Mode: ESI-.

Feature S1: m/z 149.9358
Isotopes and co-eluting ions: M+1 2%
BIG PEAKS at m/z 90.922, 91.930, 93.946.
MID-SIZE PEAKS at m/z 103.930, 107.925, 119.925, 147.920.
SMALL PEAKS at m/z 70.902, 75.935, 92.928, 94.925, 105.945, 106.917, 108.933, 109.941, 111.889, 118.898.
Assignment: Reads as inorganic or metal-containing ion. (p = 0.80). It comes off at 5.0 min. Collision energy 21.5.

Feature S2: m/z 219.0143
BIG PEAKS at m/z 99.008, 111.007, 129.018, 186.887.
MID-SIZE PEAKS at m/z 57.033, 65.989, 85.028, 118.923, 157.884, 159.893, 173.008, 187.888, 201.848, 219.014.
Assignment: Reads as inorganic or metal-containing ion. (p = 0.80) The spectrum may be mixed. It comes off at 5.0 min. Collision energy 21.5.

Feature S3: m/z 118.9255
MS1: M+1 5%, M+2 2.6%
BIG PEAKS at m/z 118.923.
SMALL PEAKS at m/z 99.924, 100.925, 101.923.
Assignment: Reads as inorganic or metal-containing ion. (p = 0.80). It comes off at 5.0 min. Collision energy 21.5.

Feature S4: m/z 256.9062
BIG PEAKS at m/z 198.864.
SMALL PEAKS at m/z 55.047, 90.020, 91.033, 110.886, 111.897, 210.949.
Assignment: Reads as inorganic or metal-containing ion. (p = 0.65). It comes off at 5.0 min. Collision energy 21.5.

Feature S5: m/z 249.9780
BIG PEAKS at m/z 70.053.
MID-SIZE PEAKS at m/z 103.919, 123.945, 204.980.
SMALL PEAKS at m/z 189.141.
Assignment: Reads as inorganic or metal-containing ion. A better scan would help confirm this. (p = 0.78). It comes off at 5.0 min. Collision energy 21.5.

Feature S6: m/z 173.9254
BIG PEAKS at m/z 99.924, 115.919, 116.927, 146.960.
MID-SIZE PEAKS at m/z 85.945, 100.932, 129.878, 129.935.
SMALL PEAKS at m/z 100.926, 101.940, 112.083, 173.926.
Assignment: Reads as inorganic or metal-containing ion. (p = 0.80). It comes off at 5.0 min. Collision energy 21.5.

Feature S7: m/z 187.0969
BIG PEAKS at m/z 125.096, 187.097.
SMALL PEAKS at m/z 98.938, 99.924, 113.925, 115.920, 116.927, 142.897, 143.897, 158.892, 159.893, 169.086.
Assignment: Reads as inorganic or metal-containing ion. A better scan would help confirm this. (p = 0.78). It comes off at 5.0 min. Collision energy 21.5.

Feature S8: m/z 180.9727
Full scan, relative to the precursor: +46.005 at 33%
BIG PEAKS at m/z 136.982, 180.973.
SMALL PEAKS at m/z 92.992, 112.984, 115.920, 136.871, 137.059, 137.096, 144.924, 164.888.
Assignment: Reads as inorganic or metal-containing ion. (p = 0.80). It comes off at 5.0 min. Collision energy 21.5.

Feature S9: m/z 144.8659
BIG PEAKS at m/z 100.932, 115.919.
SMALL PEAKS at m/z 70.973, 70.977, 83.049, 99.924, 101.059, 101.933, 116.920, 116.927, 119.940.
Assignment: Reads as inorganic or metal-containing ion. (p = 0.80) The spectrum may be mixed. It comes off at 5.0 min. Collision energy 21.5.

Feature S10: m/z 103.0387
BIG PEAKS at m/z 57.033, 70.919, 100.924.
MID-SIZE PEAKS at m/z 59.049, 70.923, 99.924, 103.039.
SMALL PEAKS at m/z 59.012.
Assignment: Neutral losses: CH2O2 to 57.033. The spectrum may be mixed. It comes off at 5.0 min. Collision energy 21.5.

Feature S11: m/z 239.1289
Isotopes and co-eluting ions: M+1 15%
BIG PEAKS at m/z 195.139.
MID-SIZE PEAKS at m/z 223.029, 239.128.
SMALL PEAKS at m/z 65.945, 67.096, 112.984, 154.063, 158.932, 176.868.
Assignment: Ion C13H19O4-, likely [M-H]- of C13H20O4; structure open. A better scan would help confirm this. (p = 0.92). It comes off at 5.0 min. Collision energy 21.5.
Ranked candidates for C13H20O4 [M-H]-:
- CC(C)CC(=O)C1=C(O)C(CC(C)C)OC1=O: 0.06
- CC(C)(C)C(=O)C1(O)OC(=O)C=C1C(C)(C)C (in silico): 0.06
- none of these: 0.88

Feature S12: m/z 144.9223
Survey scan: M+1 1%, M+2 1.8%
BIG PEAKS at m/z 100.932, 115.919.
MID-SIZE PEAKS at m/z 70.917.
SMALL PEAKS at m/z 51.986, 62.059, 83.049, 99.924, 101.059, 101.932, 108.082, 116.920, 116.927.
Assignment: Reads as inorganic or metal-containing ion. (p = 0.80). It comes off at 5.0 min. Collision energy 21.5.

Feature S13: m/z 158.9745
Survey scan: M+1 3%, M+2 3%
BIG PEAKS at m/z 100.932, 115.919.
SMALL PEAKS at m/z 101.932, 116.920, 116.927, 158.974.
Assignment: Reads as inorganic or metal-containing ion. (p = 0.80). It comes off at 5.0 min. Collision energy 21.5.

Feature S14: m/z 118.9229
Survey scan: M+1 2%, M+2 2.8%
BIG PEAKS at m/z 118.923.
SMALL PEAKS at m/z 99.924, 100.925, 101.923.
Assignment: Reads as inorganic or metal-containing ion. (p = 0.80). It comes off at 5.0 min. Collision energy 21.5.

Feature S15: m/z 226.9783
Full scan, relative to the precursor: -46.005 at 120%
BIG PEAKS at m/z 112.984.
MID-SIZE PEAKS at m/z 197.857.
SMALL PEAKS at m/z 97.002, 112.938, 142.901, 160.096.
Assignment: Reads as inorganic or metal-containing ion. (p = 0.65). It comes off at 5.0 min. Collision energy 21.5.

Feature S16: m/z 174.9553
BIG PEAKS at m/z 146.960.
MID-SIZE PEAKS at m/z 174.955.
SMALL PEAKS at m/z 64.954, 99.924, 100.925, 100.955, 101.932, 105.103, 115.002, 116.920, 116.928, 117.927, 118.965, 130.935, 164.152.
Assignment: Reads as inorganic or metal-containing ion. (p = 0.80). It comes off at 5.0 min. Collision energy 21.5.

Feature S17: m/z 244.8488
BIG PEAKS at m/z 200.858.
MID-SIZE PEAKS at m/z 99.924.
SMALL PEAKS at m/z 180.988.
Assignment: Reads as inorganic or metal-containing ion. A better scan would help confirm this. (p = 0.78). It comes off at 5.0 min. Collision energy 21.5.

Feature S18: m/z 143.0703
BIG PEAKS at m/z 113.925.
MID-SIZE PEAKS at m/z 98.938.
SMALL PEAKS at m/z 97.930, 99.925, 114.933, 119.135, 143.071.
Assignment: Reads as inorganic or metal-containing ion. (p = 0.80) The spectrum may be mixed. It comes off at 5.0 min. Collision energy 21.5.

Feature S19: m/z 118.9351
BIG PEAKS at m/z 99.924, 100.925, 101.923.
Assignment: Reads as inorganic or metal-containing ion. A better scan would help confirm this. (p = 0.78) The spectrum may be mixed. It comes off at 5.0 min. Collision energy 21.5.

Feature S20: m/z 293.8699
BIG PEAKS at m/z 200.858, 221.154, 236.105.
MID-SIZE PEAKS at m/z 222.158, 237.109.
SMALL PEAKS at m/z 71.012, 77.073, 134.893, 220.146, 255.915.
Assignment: Reads as inorganic or metal-containing ion. A better scan would help confirm this. (p = 0.78) The spectrum may be mixed. It comes off at 5.1 min. Collision energy 21.5.

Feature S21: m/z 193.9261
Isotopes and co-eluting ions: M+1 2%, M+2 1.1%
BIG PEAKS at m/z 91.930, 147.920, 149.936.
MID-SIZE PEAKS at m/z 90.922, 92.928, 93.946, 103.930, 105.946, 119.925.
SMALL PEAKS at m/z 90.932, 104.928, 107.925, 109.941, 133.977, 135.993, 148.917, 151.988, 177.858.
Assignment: Reads as inorganic or metal-containing ion. (p = 0.80). It comes off at 5.1 min. Collision energy 21.5.

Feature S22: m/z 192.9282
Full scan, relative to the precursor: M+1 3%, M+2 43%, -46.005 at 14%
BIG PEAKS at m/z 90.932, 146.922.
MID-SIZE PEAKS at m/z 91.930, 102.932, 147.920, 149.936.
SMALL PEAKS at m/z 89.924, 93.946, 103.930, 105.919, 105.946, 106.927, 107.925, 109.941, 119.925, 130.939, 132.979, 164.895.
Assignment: Reads as inorganic or metal-containing ion. (p = 0.80). It comes off at 5.1 min. Collision energy 21.5.

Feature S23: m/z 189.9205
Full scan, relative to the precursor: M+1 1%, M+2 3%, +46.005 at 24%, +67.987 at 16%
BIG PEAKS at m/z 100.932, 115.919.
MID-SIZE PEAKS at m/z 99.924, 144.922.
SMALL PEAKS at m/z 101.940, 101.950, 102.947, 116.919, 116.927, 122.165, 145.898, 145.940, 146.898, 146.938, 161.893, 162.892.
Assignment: Reads as inorganic or metal-containing ion. (p = 0.80). It comes off at 5.1 min. Collision energy 21.5.

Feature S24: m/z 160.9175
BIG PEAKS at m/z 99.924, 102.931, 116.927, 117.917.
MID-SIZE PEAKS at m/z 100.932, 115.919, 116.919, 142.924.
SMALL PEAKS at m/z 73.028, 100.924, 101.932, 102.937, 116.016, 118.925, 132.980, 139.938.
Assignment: Reads as inorganic or metal-containing ion. (p = 0.80) The spectrum may be mixed. It comes off at 5.1 min. Collision energy 21.5.

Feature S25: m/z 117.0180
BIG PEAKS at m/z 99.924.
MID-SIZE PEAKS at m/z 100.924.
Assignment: Reads as inorganic or metal-containing ion. A better scan would help confirm this. (p = 0.78) The spectrum may be mixed. It comes off at 5.1 min. Collision energy 21.5.

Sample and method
Organism or sample type: Solanum lycopersicum
Instrument: Thermo Q Exactive Plus Orbitrap
Study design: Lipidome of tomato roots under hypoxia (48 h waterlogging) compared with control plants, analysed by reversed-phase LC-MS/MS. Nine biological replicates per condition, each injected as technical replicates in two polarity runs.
Material: roots
Method: C30 reversed phase, negative mode
Strain: Moneymaker
Extract: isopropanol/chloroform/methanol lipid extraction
Treatment: hypoxia (48 h waterlogging)
Project: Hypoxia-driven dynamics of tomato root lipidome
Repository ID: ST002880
